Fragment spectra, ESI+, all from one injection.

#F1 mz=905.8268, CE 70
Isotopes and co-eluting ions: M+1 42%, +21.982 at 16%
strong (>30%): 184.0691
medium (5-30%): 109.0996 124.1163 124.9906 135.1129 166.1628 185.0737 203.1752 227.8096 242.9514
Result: Tentative composition C57H110NO6+. What was isolated is the M+1 isotope of that ion. RT 727 s.

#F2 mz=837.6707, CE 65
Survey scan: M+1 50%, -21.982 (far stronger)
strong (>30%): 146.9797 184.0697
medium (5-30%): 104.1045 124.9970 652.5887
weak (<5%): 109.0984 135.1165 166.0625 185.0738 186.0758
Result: The ion is C47H95N2NaO6P+. Another ion of the same compound would help confirm this. RT 728 s.

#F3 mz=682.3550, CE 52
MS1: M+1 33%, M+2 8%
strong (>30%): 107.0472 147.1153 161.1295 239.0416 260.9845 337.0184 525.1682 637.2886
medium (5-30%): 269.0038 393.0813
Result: Fragments with one fitting formula: 147.1153 C11H15+. RT 734 s.

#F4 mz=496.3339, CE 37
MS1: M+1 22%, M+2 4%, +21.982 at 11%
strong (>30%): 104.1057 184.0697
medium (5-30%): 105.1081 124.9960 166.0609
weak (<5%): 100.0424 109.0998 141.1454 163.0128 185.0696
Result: The ion is C24H51NO7P+. This scan alone may not settle the call. RT 743 s.

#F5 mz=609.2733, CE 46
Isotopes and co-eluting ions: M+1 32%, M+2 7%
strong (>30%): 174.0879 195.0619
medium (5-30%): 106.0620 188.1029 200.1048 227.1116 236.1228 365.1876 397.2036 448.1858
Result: The ion is C33H41N2O9+. RT 744 s.

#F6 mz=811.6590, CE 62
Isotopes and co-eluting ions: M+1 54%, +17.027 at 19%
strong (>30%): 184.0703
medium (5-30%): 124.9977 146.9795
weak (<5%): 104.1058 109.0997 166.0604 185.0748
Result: Tentative composition C47H92N2O6P+. RT 747 s.

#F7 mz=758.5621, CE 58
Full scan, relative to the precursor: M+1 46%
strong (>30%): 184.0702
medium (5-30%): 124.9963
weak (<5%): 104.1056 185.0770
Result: The ion is C42H81NO8P+. This scan alone may not settle the call. RT 778 s.

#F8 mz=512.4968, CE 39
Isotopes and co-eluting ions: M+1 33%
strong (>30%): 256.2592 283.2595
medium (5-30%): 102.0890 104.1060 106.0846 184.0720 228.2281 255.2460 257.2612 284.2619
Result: Fragments with one fitting formula: 106.0846 C4H12NO2+, 104.1060 C5H14NO+. RT 785 s.

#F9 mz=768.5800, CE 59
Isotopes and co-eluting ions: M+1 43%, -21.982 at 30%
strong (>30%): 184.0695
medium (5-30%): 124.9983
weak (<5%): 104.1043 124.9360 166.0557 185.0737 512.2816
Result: Tentative composition C44H81NO7P+. What was isolated is the M+2 isotope of that ion. RT 793 s.

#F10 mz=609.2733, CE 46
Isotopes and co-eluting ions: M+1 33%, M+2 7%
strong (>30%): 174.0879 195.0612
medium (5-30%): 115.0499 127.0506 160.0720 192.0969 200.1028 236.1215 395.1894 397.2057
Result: The ion is C33H41N2O9+. RT 795 s.

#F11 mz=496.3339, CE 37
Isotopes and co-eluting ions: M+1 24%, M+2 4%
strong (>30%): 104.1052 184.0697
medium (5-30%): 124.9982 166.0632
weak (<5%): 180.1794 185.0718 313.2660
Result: The ion is C24H51NO7P+. RT 805 s.

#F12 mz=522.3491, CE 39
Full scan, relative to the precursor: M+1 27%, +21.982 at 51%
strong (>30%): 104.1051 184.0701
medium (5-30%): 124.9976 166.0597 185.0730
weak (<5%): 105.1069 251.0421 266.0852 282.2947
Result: The ion is C26H53NO7P+. This scan alone may not settle the call. RT 807 s.

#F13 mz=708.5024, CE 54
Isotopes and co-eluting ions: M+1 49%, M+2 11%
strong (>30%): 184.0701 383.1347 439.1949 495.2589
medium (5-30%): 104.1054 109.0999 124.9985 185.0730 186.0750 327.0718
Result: Fragments with one fitting formula: 109.0999 C8H13+, 104.1054 C5H14NO+. RT 829 s.

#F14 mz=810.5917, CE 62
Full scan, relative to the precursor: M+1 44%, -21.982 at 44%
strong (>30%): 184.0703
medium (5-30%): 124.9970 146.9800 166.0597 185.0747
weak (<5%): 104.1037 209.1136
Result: The ion is C46H85NO8P+. This scan alone may not settle the call. RT 835 s.

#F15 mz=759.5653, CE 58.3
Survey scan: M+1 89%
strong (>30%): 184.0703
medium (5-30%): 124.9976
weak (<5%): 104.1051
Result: The ion is C42H81NO8P+. What was isolated is the M+1 isotope of that ion. RT 853 s.

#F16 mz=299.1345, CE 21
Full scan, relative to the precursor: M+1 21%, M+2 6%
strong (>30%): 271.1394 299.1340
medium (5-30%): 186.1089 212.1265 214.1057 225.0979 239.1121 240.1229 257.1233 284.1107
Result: Precursor loses CO to 271.1394, C2H2O to 257.1233. Tentative composition C15H20N2NaO3+. RT 858 s.

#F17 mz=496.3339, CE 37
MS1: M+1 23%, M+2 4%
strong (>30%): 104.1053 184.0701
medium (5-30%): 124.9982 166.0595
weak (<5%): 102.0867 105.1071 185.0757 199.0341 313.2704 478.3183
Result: The ion is C24H51NO7P+. Likely class: Glycerophospholipids. This scan alone may not settle the call. RT 860 s.

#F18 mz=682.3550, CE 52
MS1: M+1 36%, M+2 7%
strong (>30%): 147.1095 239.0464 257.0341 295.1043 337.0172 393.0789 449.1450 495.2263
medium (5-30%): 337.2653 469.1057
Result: No confident match or formula. RT 868 s.

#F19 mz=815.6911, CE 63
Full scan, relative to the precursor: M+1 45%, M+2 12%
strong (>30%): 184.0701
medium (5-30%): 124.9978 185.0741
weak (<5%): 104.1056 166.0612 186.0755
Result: Tentative composition C47H96N2O6P+. This scan alone may not settle the call. RT 872 s.

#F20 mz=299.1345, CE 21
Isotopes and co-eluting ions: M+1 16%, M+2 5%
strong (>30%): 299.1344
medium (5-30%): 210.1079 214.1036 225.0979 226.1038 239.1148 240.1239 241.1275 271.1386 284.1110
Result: Precursor loses CO to 271.1386, C2H4O2 to 239.1148. RT 909 s.

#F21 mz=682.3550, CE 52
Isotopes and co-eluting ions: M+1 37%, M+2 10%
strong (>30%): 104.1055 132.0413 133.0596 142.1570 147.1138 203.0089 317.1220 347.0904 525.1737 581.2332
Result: Fragments with one fitting formula: 142.1570 C9H20N+, 104.1055 C5H14NO+. RT 928 s.

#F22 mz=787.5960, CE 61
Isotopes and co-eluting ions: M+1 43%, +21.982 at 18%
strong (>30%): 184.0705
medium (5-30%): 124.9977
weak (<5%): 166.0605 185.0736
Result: The ion is C44H85NO8P+. Likely class: Glycerophospholipids. What was isolated is the M+1 isotope of that ion. RT 947 s.

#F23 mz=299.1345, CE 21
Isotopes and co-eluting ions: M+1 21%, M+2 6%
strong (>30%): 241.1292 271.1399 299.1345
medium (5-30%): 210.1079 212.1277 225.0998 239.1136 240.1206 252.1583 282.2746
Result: Precursor loses CO to 271.1399, C2H4O2 to 239.1136. Tentative composition C15H20N2NaO3+. RT 948 s.

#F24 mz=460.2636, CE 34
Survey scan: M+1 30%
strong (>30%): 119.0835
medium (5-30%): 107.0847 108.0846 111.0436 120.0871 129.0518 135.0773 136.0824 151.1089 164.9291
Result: Tentative composition C26H38NO6+. This scan alone may not settle the call. Some main peaks are unassigned, so the spectrum may be mixed. RT 950 s.

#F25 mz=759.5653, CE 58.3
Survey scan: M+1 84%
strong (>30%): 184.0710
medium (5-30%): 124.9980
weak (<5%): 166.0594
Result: Probably PC 34:2, C42H80NO8P, as [M+H]+. What was isolated is the M+1 isotope of that ion. RT 966 s.

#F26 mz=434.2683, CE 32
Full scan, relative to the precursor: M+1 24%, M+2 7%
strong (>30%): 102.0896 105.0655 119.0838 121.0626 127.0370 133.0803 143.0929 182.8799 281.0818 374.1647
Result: Fragments with one fitting formula: 119.0838 C9H11+. RT 992 s.

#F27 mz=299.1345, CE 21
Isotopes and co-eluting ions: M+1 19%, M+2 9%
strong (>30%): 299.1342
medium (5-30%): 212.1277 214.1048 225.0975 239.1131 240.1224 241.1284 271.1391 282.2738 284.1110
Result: Precursor loses CO to 271.1391, C2H4O2 to 239.1131. Tentative composition C15H20N2NaO3+. RT 993 s.

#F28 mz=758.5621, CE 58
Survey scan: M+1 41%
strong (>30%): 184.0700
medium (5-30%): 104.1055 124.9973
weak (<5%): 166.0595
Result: The ion is C42H81NO8P+. This scan alone may not settle the call. RT 996 s.

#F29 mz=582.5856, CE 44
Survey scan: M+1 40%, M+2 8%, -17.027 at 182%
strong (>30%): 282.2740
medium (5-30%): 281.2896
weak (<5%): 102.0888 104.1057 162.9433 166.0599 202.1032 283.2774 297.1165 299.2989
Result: The ion is C36H76N3O2+. Another ion of the same compound would help confirm this. Some main peaks are unassigned, so the spectrum may be mixed. RT 1000 s.

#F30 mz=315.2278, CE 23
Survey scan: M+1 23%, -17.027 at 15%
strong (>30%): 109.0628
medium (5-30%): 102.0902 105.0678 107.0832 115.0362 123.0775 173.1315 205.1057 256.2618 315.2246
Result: Tentative composition C21H31O2+. The call may need more than this one scan. Some main peaks are unassigned, so the spectrum may be mixed. RT 1001 s.

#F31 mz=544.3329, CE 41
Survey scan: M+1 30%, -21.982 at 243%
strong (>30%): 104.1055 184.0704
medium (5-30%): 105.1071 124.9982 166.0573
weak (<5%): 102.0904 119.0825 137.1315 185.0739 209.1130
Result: Fragment formulas: 124.9982 C2H6O4P+, 104.1055 C5H14NO+, 102.0904 C5H12NO+. Probably LPC 20:4, C28H50NO7P, as [M+H]+. RT 1001 s.

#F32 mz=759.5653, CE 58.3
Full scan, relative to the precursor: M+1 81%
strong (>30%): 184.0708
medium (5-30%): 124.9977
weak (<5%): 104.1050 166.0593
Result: Probably PC 34:2, C42H80NO8P, as [M+H]+. What was isolated is the M+1 isotope of that ion. RT 1003 s.

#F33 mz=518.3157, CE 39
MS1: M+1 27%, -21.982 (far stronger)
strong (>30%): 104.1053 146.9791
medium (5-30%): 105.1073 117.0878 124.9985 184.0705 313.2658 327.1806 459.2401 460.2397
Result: Precursor loses C3H9N to 459.2401. Probably LPC 16:0, C24H50NO7P, as [M+Na]+. This scan alone may not settle the call. RT 1007 s.

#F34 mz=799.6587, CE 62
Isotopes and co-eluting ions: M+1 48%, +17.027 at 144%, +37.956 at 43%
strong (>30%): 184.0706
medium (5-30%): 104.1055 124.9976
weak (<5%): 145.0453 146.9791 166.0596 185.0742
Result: Main product ions: 124.9976 C4HN2O3+, 104.1055 C5H14NO+. The ion is C46H92N2O6P+. RT 1009 s.

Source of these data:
Source: Homo sapiens
Mass spectrometer: Agilent 6550 QTOF
Sample metadata: material: follicular fluid; method: RPLC positive mode; sample source: Follicular fluid; fertility status: Control
Title: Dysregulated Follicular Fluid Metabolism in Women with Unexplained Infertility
